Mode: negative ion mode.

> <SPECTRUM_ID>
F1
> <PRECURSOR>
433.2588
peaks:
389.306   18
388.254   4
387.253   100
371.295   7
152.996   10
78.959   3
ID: Best ion formula, uncertain: C25H37O6-. Another ion of the same compound would help confirm this. (p = 0.82). Elutes at 313 s. Energy setting: 30.
Peak assignments: 387.253: C24H35O4- loss of CH2O2

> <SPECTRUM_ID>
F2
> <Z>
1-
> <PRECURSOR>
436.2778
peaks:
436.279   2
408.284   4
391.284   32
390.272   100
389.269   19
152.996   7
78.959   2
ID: The ion is C25H39O6-. The selected precursor is its M+1 isotope peak. Elutes at 314 s. Energy setting: 30.

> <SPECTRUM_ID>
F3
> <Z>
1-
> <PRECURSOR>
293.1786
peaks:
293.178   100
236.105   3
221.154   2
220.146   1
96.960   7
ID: Tentatively Myristyl sulfate, CCCCCCCCCCCCCCOS(=O)(=O)O or a related isomer (C14H30O4S, [M-H]-). Class: Organic sulfuric acids and derivatives. (p = 0.51). Elutes at 315 s. Energy setting: 30.
Structure candidates for C14H30O4S [M-H]-, most likely first: Myristyl sulfate, CCCCCCCCCCCCCCOS(=O)(=O)O: 51%; sodium-tetradecyl-sulfate, CCCCC(CC)CCC(CC(C)C)OS(=O)(=O)O: 11%; not listed: 38%
Peak assignments: 293.178: C14H29O4S- precursor; 221.154: C14H21O2- loss of H8O2S; 96.960: HO4S-

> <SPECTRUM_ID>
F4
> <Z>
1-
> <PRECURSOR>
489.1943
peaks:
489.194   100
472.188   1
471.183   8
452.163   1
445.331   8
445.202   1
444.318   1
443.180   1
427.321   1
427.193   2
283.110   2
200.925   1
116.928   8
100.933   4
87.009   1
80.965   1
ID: Mass differences fit H2O to 471.183. No formula scored well. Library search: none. Elutes at 314 s. Energy setting: 30.

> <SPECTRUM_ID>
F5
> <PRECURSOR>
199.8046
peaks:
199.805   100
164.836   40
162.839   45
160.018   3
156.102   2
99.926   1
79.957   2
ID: Reads as inorganic or metal-containing ion. A better scan would help confirm this. (p = 0.78). Elutes at 315 s. Energy setting: 30.

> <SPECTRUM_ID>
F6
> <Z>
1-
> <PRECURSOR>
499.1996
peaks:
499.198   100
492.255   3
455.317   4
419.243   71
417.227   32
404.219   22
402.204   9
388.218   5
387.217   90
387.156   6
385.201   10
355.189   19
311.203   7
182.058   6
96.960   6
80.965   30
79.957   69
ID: Likely formula C24H36O9S ([M-H]-, ion C24H35O9S-). (p = 0.84) The spectrum may be mixed. Elutes at 314 s. Energy setting: 30.
Peak assignments: 499.198: C24H35O9S- precursor; 419.243: C24H35O6- loss of SO3; 417.227: C24H33O6- loss of H2O3S; 404.219: C23H32O6-•; 387.217: C23H31O5-; 385.201: C23H29O5-; 96.960: HO4S-; 80.965: HO3S-

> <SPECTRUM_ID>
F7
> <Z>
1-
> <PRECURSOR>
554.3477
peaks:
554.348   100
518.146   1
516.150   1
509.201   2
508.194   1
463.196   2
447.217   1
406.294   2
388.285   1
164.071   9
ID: [M-H]- of C33H49NO6; probably Phe-CA, CC(CCC(=O)NC(Cc1ccccc1)C(=O)O)C1CCC2C3C(O)CC4CC(O)CCC4(C)C3CC(O)C12C or a near isomer. Class: Steroids and steroid derivatives. (p = 0.75). Elutes at 312 s. Energy setting: 30.
Peak assignments: 554.348: C33H48NO6- precursor; 388.285: C24H38NO3-; 164.071: C9H10NO2-

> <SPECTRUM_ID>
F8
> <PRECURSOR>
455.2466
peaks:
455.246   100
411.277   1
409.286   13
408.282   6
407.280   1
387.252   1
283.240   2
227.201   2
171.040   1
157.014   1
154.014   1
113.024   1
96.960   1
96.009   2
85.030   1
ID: No formula scored well. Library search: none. Elutes at 317 s. Energy setting: 30.

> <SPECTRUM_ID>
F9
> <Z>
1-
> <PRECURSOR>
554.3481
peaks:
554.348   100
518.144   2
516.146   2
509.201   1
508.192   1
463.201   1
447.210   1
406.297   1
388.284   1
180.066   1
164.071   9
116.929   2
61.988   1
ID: [M-H]- of C33H49NO6; probably Phe-CA, CC(CCC(=O)NC(Cc1ccccc1)C(=O)O)C1CCC2C3C(O)CC4CC(O)CCC4(C)C3CC(O)C12C or a near isomer. Class: Steroids and steroid derivatives. (p = 0.74). Elutes at 317 s. Energy setting: 30.
Peak assignments: 554.348: C33H48NO6- precursor; 388.284: C24H38NO3-; 180.066: C9H10NO3-; 164.071: C9H10NO2-

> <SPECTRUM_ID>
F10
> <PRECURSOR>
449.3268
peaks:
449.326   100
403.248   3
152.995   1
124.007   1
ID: The ion is C27H45O5-. A better scan would help confirm this. Elutes at 312 s. Energy setting: 30.

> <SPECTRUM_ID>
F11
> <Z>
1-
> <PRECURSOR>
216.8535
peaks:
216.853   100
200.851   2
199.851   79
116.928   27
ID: Reads as inorganic or metal-containing ion. (p = 0.80). Elutes at 315 s. Energy setting: 30.

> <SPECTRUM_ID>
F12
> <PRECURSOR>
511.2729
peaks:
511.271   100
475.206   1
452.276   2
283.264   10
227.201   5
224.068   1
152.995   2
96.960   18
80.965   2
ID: Ranked ion formulas (unconfirmed): C27H43O7S- (score 0.58, explains 86%). Top candidate: [M-H]- of C27H44O7S. Assuming C27H43O7S-: fragment formulas: 283.264 C18H35O2-, 227.201 C14H27O2-, 96.960 HO4S-, 80.965 HO3S-. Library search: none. Elutes at 314 s. Energy setting: 30.

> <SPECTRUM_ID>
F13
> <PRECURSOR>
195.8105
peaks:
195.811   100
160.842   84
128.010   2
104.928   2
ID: Reads as inorganic or metal-containing ion. A better scan would help confirm this. (p = 0.67). Elutes at 316 s. Energy setting: 30.

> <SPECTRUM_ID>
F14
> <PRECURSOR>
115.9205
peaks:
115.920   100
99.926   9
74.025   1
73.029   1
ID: Reads as inorganic or metal-containing ion. A better scan would help confirm this. (p = 0.78). Elutes at 314 s. Energy setting: 30.

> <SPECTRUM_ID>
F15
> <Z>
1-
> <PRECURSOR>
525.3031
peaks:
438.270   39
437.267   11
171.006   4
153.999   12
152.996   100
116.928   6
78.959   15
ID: Probably LPS 18:0, C24H48NO9P, as [M-H]-. The selected precursor is its M+1 isotope peak. (p = 0.78). Elutes at 316 s. Energy setting: 30.

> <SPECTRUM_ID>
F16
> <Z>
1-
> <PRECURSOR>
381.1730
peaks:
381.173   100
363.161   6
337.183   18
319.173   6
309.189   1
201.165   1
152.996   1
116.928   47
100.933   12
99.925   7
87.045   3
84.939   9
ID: Likely chromium adduct ion: CrC18H33O5-. (p = 0.50). Elutes at 313 s. Energy setting: 30.

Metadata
Source: Mus musculus
Acquired on: Thermo Orbitrap Exploris 120
Material: ileal contents
Extract: 80% methanol-water
Strain: C57BL/6J
Time: 8 weeks
Dose: 0 mg/kg
Treatment: saline control (gavage)
Dataset: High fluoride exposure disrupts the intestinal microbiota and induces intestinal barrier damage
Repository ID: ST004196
